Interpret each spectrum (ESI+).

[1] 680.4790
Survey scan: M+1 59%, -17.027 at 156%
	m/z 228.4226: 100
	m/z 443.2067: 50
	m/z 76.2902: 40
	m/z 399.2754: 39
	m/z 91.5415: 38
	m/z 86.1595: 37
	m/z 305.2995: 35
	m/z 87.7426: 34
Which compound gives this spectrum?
Best ion formula, uncertain: C42H67NO4P+. This ion alone may not settle the call. Much of the strong signal is not assigned to this ion. RT 2.3 min. Energy setting: 50.

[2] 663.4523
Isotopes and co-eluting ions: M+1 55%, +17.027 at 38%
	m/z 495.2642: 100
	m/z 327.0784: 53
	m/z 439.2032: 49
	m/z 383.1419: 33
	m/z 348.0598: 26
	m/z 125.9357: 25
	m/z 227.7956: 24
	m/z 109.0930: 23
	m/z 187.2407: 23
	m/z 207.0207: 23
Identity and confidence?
Composition C42H64O4P+; not identified further. RT 2.1 min. Energy setting: 50.

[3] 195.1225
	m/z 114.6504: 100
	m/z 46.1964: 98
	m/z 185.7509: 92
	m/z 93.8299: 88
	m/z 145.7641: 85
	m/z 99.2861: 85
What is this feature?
Best ion formula, uncertain: C8H19O5+. This scan alone may not settle the call. Much of the strong signal is not assigned to this ion. The spectrum may be mixed. RT 2.1 min. Energy setting: 50.

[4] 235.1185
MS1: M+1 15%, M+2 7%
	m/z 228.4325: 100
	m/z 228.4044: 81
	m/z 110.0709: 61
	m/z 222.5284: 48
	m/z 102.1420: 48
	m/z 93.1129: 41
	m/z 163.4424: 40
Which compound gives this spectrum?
Composition C11H15N4O2+; not identified further. This scan alone may not settle the call. Much of the strong signal is not assigned to this ion. RT 2.3 min. Energy setting: 50.

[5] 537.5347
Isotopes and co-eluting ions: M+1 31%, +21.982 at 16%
	m/z 282.2788: 100 <C18H36NO+>
	m/z 228.4282: 12
	m/z 281.2953: 10 <C18H37N2+>
	m/z 422.3396: 8
Annotation?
C34H69N2O2+; most likely C34H68N2O2 as [M+H]+. No structure assigned. RT 2.2 min. Energy setting: 50.
Candidates for C34H68N2O2 [M+H]+, with the chance of each: N-[2-(hexadecanoylamino)ethyl]hexadecanamide, CCCCCCCCCCCCCCCC(=O)NCCNC(=O)CCCCCCCCCCCCCCC: 0.40 | 2-hexyl-N-[2-(2-hexyldecanoylamino)ethyl]decanamide, CCCCCCCCC(CCCCCC)C(=O)NCCNC(=O)C(CCCCCC)CCCCCCCC: 0.06 | other: 0.54

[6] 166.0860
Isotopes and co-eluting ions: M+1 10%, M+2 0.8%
	m/z 120.0805: 100 <C8H10N+ (loss of CH2O2)>
	m/z 103.0543: 9 <C8H7+ (loss of CH5NO2)>
	m/z 138.1966: 6
Annotation?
C9H12NO2+; most likely C9H11NO2 as [M+H]+. No structure assigned. This scan alone may not settle the call. RT 2.3 min. Energy setting: 50.
Candidates for C9H11NO2 [M+H]+, with the chance of each: Phenylalanine, NC(Cc1ccccc1)C(=O)O: 0.23 | Atrolactamide, CC(O)(C(N)=O)c1ccccc1: 0.04 | other: 0.73

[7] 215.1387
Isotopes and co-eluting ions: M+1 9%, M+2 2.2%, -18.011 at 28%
	m/z 70.0650: 100 <C4H8N+ (loss of C6H11NO3)>
	m/z 118.6036: 8
	m/z 145.4063: 8
	m/z 132.0656: 8 <C5H10NO3+ (loss of C5H9N)>
	m/z 136.9557: 7
	m/z 73.8589: 7
Best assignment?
Best ion formula, uncertain: C10H19N2O3+. Likely class: Carboxylic acids and derivatives. RT 2.3 min. Energy setting: 50.

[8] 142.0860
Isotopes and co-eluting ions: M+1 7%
	m/z 70.0649: 100 <C4H8N+ (loss of C3H4O2)>
	m/z 142.0861: 63 <C7H12NO2+ (precursor)>
	m/z 114.6361: 23
	m/z 50.8500: 21
	m/z 61.1763: 20
What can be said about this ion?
Composition C7H12NO2+; not identified further. This scan alone may not settle the call. RT 2.3 min. Energy setting: 50.
Candidates for C7H11NO2 [M+H]+, with the chance of each: CC1OC(=O)C2CCCN12: 0.24 | other: 0.76

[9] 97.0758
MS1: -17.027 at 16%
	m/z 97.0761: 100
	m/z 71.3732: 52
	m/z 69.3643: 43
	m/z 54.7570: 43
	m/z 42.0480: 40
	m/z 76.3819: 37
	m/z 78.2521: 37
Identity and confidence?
Composition C5H9N2+; not identified further. This scan alone may not settle the call. Much of the strong signal is not assigned to this ion. RT 2.1 min. Energy setting: 50.

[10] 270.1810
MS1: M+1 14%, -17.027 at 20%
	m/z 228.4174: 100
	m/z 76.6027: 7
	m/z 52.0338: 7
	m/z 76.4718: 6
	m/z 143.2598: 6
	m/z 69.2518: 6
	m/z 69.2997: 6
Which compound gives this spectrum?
Composition C13H24N3O3+; not identified further. This scan alone may not settle the call. Much of the strong signal is not assigned to this ion. RT 2.3 min. Energy setting: 50.

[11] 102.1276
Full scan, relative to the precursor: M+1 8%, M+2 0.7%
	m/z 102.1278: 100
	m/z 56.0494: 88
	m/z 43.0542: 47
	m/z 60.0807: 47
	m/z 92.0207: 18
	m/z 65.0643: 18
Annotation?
Composition C6H16N+; not identified further. RT 2.2 min. Energy setting: 50.

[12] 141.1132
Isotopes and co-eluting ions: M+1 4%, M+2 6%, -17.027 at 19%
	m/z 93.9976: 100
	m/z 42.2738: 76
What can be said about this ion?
Composition C6H13N4+; not identified further. This scan alone may not settle the call. Much of the strong signal is not assigned to this ion. RT 2.3 min. Energy setting: 50.

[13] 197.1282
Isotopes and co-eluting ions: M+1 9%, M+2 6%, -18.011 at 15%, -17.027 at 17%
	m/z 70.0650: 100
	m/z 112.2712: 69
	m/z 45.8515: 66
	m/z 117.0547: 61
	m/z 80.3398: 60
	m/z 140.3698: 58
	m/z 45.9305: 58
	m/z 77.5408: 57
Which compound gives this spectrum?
Best ion formula, uncertain: C10H17N2O2+. Much of the strong signal is not assigned to this ion. RT 2.1 min. Energy setting: 50.

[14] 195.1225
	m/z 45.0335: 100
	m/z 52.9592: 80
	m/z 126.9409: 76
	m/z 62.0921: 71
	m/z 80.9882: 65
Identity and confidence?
Best ion formula, uncertain: C8H19O5+. Much of the strong signal is not assigned to this ion. The spectrum may be mixed. RT 2.3 min. Energy setting: 50.

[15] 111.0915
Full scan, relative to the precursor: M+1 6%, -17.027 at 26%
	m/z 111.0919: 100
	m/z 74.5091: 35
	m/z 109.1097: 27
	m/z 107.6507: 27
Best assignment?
Best ion formula, uncertain: C6H11N2+. This ion alone may not settle the call. RT 2.3 min. Energy setting: 50.

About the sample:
Mass spectrometer: Thermo Orbitrap Exploris 240
Sample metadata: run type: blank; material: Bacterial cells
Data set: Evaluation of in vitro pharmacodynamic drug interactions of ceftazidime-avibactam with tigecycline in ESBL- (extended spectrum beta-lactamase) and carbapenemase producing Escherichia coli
